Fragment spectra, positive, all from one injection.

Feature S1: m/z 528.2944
87.0439 127 C4H7O2+, 89.0596 999, 97.1008 85 C7H13+, 133.0859 687, 151.0963 65 C6H15O4+, 177.1122 127, 239.1477 85, 251.1254 72 C12H20NaO4+, 252.1316 89, 275.2250 54, 299.1101 83 C12H20NaO7+, 300.1151 58, 327.2029 505, 338.1670 167, 398.2302 132 C22H33NNaO4+, 424.2065 61, 468.2754 182 C28H38NO5+ (loss of H5NaO2), 526.0884 60, 528.2897 90 precursor
ID: C28H43NNaO7+; most likely C28H43NO7 as [M+Na]+. No structure assigned. A better scan would help confirm this. Estimated probability 0.89. Elutes at 9.5 min.

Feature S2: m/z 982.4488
155.0703 999 C8H11O3+, 173.0810 84 C8H13O4+, 173.1287 161, 201.1240 82, 227.1035 75, 241.1078 185 C12H17O5+, 245.1870 58, 259.1183 235 C12H19O6+, 296.1987 54, 314.2083 52, 327.1454 66, 330.2030 37, 340.1879 92, 345.1558 300 C19H23NO5+•, 358.1982 143 C18H30O7+•, 363.1651 37, 383.2331 38, 431.1941 171 C23H29NO7+•, 449.2035 47, 471.2841 118 C24H41NO8+•, 517.2310 81, 558.3149 44
ID: Ion formula probably C44H72NO23+. Estimated probability 0.87. Elutes at 9.5 min.

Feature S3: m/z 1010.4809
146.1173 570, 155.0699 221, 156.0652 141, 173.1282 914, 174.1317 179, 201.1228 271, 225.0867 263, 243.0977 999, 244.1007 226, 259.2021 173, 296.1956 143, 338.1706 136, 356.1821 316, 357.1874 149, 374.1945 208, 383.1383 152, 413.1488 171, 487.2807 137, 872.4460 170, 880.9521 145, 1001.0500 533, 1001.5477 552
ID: By mass alone: 173.1282 C8H17N2O2+, 146.1173 C7H16NO2+. Elutes at 9.5 min.

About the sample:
Organism: Burkholderia
Mass spectrometer: Orbitrap ID-X
Method: Orbitrap ID-X LC-MS/MS
Medium: M9
Extract: methanol pellet extraction
Data set: Non-targeted LC-MS/MS of culture extract of heterologous lasso peptide production strains
Accession: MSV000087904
